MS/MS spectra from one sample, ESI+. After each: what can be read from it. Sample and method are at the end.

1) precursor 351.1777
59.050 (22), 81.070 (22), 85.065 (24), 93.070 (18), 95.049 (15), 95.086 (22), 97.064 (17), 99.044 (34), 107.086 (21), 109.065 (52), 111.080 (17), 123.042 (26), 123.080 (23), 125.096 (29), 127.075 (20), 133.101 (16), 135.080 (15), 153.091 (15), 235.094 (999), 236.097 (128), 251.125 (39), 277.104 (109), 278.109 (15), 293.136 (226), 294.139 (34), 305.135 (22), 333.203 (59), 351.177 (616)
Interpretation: Ion C17H28NaO6+, likely [M+Na]+ of C17H28O6; structure open. (p = 0.88). RT 2.5 min.
Peaks:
109.065 = C7H9O+
235.094 = C11H16NaO4+
277.104 = C13H18NaO5+ (loss of C4H10O)
293.136 = C14H22NaO5+ (loss of C3H6O)
351.177 = C17H28NaO6+ precursor

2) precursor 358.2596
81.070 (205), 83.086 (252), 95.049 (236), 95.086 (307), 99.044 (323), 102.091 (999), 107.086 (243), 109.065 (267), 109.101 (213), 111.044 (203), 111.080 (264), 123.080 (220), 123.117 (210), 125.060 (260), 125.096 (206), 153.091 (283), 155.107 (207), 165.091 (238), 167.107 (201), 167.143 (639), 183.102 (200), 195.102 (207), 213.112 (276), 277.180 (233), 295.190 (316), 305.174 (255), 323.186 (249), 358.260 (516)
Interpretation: Tentative composition C19H36NO5+. (p = 0.56). RT 2.5 min.
Peaks:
81.070 = C6H9+
83.086 = C6H11+
95.049 = C6H7O+
95.086 = C7H11+
99.044 = C5H7O2+
102.091 = C5H12NO+
107.086 = C8H11+
109.065 = C7H9O+
109.101 = C8H13+
111.044 = C6H7O2+
111.080 = C7H11O+
123.080 = C8H11O+
123.117 = C9H15+
125.060 = C7H9O2+
125.096 = C8H13O+
153.091 = C9H13O2+
155.107 = C9H15O2+
165.091 = C10H13O2+
167.107 = C10H15O2+
167.143 = C11H19O+
183.102 = C10H15O3+
195.102 = C11H15O3+
213.112 = C11H17O4+
277.180 = C17H25O3+ (loss of C2H11NO2)
295.190 = C17H27O4+ (loss of C2H9NO)
358.260 = C19H36NO5+ precursor

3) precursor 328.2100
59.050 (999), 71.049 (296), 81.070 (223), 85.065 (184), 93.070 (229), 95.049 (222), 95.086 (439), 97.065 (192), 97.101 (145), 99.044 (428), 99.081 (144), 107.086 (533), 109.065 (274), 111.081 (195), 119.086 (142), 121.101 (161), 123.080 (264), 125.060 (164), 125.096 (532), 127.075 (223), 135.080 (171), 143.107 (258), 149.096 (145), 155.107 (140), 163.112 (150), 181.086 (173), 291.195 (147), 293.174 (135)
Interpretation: Tentative composition C17H30NO5+. This ion alone may not settle the call. (p = 0.67). RT 2.5 min.
Peaks:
59.050 = C3H7O+
71.049 = C4H7O+
81.070 = C6H9+
85.065 = C5H9O+
93.070 = C7H9+
95.049 = C6H7O+
95.086 = C7H11+
97.065 = C6H9O+
97.101 = C7H13+
99.044 = C5H7O2+
99.081 = C6H11O+
107.086 = C8H11+
109.065 = C7H9O+
111.081 = C7H11O+
119.086 = C9H11+
121.101 = C9H13+
123.080 = C8H11O+
125.060 = C7H9O2+
125.096 = C8H13O+
127.075 = C7H11O2+
135.080 = C9H11O+
143.107 = C8H15O2+
149.096 = C10H13O+
155.107 = C9H15O2+
163.112 = C11H15O+
181.086 = C10H13O3+
293.174 = C17H25O4+ (loss of H2O + NH3)

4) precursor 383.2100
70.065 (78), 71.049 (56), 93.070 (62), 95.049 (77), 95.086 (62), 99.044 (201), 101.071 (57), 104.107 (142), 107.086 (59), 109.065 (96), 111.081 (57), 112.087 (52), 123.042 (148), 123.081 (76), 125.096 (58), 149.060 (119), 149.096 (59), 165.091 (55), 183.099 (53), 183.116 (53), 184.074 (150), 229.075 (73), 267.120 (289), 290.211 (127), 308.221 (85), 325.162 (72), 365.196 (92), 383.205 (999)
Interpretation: By mass alone: 107.086 C8H11+, 104.107 C5H14NO+, 101.071 C4H9N2O+, 95.086 C7H11+, 93.070 C7H9+, 70.065 C4H8N+. No confident formula. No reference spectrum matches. RT 2.5 min.

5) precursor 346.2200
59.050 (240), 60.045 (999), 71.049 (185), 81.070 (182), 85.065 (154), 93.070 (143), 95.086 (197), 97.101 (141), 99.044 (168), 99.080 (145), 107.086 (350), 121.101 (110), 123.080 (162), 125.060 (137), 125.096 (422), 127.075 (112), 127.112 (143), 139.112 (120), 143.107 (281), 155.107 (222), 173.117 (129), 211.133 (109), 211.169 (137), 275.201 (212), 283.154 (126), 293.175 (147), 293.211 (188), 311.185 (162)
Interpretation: Tentative composition C17H32NO6+. This scan alone may not settle the call. (p = 0.60). RT 2.5 min.
Peaks:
59.050 = C3H7O+
71.049 = C4H7O+
81.070 = C6H9+
85.065 = C5H9O+
93.070 = C7H9+
95.086 = C7H11+
97.101 = C7H13+
99.044 = C5H7O2+
99.080 = C6H11O+
107.086 = C8H11+
121.101 = C9H13+
123.080 = C8H11O+
125.060 = C7H9O2+
125.096 = C8H13O+
127.075 = C7H11O2+
127.112 = C8H15O+
139.112 = C9H15O+
143.107 = C8H15O2+
155.107 = C9H15O2+
173.117 = C9H17O3+
211.133 = C12H19O3+
211.169 = C13H23O2+
283.154 = C15H23O5+ (loss of C2H9NO)
293.175 = C17H25O4+ (loss of 2 H2O + NH3)
311.185 = C17H27O5+ (loss of H2O + NH3)

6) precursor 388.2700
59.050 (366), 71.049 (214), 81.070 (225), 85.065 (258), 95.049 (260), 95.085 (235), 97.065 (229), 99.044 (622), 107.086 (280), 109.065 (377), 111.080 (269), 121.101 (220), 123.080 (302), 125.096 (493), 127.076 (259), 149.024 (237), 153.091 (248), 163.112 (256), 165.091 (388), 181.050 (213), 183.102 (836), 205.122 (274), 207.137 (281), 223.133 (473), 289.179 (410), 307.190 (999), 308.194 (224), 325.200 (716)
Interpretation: Candidate ion formulas, none certain: C20H38NO6+ 0.69. Assuming C20H38NO6+: fragments: 325.200 C18H29O5+, 307.190 C18H27O4+, 289.179 C18H25O3+, 207.137 C13H19O2+, 205.122 C13H17O2+, 183.102 C10H15O3+, 181.050 C9H9O4+, 165.091 C10H13O2+, 163.112 C11H15O+, 153.091 C9H13O2+, 149.024 C8H5O3+, 127.076 C7H11O2+, 125.096 C8H13O+, 123.080 C8H11O+, 121.101 C9H13+, 111.080 C7H11O+, 109.065 C7H9O+, 107.086 C8H11+, 99.044 C5H7O2+, 97.065 C6H9O+, 95.085 C7H11+, 95.049 C6H7O+, 85.065 C5H9O+, 81.070 C6H9+, 71.049 C4H7O+, 59.050 C3H7O+. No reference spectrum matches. RT 2.5 min.

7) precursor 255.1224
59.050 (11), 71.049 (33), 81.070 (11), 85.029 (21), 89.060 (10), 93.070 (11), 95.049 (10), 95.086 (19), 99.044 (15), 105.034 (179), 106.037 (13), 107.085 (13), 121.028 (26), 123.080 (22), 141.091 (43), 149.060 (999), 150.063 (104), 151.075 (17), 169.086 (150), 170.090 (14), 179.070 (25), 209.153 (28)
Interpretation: [M+H]+ of C13H18O5; best candidate, uncertain: 2-[2-(2-hydroxyethoxy)ethoxy]ethyl benzoate, O=C(OCCOCCOCCO)c1ccccc1. (p = 0.62). RT 2.6 min.
Ranked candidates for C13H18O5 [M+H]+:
2-[2-(2-hydroxyethoxy)ethoxy]ethyl benzoate, O=C(OCCOCCOCCO)c1ccccc1 (62%)
other (38%)
Peaks:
105.034 = C7H5O+
141.091 = C8H13O2+
149.060 = C9H9O2+
169.086 = C9H13O3+ (loss of C4H6O2)

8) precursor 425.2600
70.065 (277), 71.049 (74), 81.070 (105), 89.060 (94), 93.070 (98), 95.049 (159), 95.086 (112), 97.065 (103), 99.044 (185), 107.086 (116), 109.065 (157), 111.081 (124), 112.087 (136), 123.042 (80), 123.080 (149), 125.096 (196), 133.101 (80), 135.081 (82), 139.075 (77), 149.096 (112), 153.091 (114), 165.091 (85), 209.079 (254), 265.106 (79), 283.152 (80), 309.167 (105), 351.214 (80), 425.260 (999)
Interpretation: By mass alone: 133.101 C10H13+, 107.086 C8H11+, 95.086 C7H11+, 93.070 C7H9+, 89.060 C4H9O2+, 81.070 C6H9+, 70.065 C4H8N+. No confident formula. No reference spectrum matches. RT 2.6 min.

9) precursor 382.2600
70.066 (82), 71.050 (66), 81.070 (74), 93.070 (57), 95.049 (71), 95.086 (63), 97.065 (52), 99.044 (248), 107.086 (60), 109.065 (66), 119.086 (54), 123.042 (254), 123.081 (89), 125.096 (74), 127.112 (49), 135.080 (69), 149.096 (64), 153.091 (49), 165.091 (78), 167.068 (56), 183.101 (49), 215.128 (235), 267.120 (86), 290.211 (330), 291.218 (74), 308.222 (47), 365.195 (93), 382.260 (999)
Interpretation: Tentative composition C21H36NO5+. (p = 0.73). RT 2.6 min.
Peaks:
70.066 = C4H8N+
71.050 = C4H7O+
81.070 = C6H9+
93.070 = C7H9+
95.049 = C6H7O+
95.086 = C7H11+
97.065 = C6H9O+
99.044 = C5H7O2+
107.086 = C8H11+
109.065 = C7H9O+
119.086 = C9H11+
123.081 = C8H11O+
125.096 = C8H13O+
127.112 = C8H15O+
135.080 = C9H11O+
149.096 = C10H13O+
153.091 = C9H13O2+
165.091 = C10H13O2+
183.101 = C10H15O3+
215.128 = C11H19O4+
290.211 = C18H28NO2+ (loss of C3H8O3)
291.218 = C15H31O5+ (loss of C6H5N)
308.222 = C18H30NO3+ (loss of C3H6O2)
382.260 = C21H36NO5+ precursor

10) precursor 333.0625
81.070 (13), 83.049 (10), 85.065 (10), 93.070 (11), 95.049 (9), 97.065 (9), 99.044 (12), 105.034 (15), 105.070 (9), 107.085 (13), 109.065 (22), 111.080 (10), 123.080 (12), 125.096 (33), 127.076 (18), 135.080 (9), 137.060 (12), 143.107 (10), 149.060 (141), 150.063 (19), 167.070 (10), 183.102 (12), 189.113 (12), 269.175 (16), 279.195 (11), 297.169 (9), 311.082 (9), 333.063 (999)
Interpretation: Tentatively Sulfadimethoxine, COc1cc(NS(=O)(=O)c2ccc(N)cc2)nc(OC)n1 or a related isomer (C12H14N4O4S, [M+Na]+). This ion alone may not settle the call. (p = 0.57). RT 2.6 min.
Peaks:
81.070 = C6H9+
83.049 = C5H7O+
85.065 = C5H9O+
93.070 = C7H9+
95.049 = C6H7O+
97.065 = C6H9O+
99.044 = C5H7O2+
105.034 = C7H5O+
105.070 = C8H9+
107.085 = C8H11+
109.065 = C7H9O+
111.080 = C7H11O+
123.080 = C8H11O+
125.096 = C8H13O+
127.076 = C7H11O2+
135.080 = C9H11O+
137.060 = C8H9O2+
149.060 = C9H9O2+
167.070 = C9H11O3+
189.113 = C10H13N4+
333.063 = C12H14N4NaO4S+ precursor

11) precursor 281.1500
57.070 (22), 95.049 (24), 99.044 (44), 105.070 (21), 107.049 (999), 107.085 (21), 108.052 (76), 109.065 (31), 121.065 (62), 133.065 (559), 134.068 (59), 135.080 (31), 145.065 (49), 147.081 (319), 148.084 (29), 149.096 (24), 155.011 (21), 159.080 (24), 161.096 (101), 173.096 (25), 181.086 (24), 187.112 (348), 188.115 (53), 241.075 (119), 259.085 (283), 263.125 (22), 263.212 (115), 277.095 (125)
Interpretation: Candidate ion formulas, none certain: C14H21N2O4+ 0.11. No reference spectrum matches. RT 2.6 min.

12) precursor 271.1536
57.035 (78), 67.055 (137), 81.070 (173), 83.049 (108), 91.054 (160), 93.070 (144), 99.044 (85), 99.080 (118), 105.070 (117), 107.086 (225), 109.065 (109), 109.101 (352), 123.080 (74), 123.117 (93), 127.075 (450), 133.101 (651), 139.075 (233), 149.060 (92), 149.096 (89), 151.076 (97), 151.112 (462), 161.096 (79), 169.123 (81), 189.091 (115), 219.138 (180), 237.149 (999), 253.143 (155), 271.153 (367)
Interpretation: Tentative composition C14H23O5+. This scan alone may not settle the call. (p = 0.72). RT 2.6 min.
Peaks:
67.055 = C5H7+
81.070 = C6H9+
83.049 = C5H7O+
91.054 = C7H7+
93.070 = C7H9+
99.044 = C5H7O2+
99.080 = C6H11O+
105.070 = C8H9+
107.086 = C8H11+
109.065 = C7H9O+
109.101 = C8H13+
123.080 = C8H11O+
123.117 = C9H15+
127.075 = C7H11O2+
133.101 = C10H13+
139.075 = C8H11O2+
149.060 = C9H9O2+
149.096 = C10H13O+
151.076 = C9H11O2+
151.112 = C10H15O+
161.096 = C11H13O+
169.123 = C10H17O2+
189.091 = C12H13O2+ (loss of C2H10O3)
253.143 = C14H21O4+ (loss of H2O)
271.153 = C14H23O5+ precursor

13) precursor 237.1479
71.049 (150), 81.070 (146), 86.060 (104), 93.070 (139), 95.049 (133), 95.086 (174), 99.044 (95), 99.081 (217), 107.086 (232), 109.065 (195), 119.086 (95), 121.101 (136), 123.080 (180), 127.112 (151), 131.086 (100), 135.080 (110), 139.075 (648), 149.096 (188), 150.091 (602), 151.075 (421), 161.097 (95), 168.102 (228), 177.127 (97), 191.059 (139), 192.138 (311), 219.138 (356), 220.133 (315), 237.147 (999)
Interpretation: Ion C14H21O3+, likely [M+H]+ of C14H20O3; structure open. (p = 0.86). RT 2.6 min.
Peaks:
71.049 = C4H7O+
81.070 = C6H9+
93.070 = C7H9+
95.049 = C6H7O+
95.086 = C7H11+
99.044 = C5H7O2+
99.081 = C6H11O+
107.086 = C8H11+
109.065 = C7H9O+
119.086 = C9H11+
121.101 = C9H13+
123.080 = C8H11O+
127.112 = C8H15O+
131.086 = C10H11+
135.080 = C9H11O+
139.075 = C8H11O2+ (loss of C6H10O)
149.096 = C10H13O+ (loss of C4H8O2)
151.075 = C9H11O2+ (loss of C5H10O)
161.097 = C11H13O+ (loss of C3H8O2)
177.127 = C12H17O+ (loss of C2H4O2)
219.138 = C14H19O2+ (loss of H2O)
237.147 = C14H21O3+ precursor

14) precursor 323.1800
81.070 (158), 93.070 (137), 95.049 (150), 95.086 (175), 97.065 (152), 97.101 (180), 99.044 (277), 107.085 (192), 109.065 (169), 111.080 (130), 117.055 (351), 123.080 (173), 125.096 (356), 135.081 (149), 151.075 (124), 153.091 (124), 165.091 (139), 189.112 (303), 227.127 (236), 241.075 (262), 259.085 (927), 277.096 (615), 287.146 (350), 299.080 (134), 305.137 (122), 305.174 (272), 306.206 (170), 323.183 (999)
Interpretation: By mass alone: 117.055 C5H9O3+, 107.085 C8H11+, 97.101 C7H13+, 95.086 C7H11+, 93.070 C7H9+, 81.070 C6H9+. No confident formula. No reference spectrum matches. RT 2.6 min.

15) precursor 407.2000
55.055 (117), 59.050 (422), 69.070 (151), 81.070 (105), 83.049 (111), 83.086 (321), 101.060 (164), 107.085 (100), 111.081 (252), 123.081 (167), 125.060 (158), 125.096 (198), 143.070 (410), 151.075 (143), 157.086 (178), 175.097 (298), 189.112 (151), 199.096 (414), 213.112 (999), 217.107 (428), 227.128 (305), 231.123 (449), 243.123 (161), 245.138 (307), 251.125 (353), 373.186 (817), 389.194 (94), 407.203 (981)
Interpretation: By mass alone: 107.085 C8H11+, 83.086 C6H11+, 81.070 C6H9+, 69.070 C5H9+, 59.050 C3H7O+, 55.055 C4H7+. No confident formula. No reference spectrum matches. RT 2.6 min.

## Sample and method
Source: Homo sapiens
Instrument: Q Exactive
Sample: material: oral cavity swab; method: C18 reverse phase, positive ESI, Q Exactive; time: day 1; extract: ethanol-water (9:1)
Keywords: SEED, untargeted metabolomics, fecal
Repository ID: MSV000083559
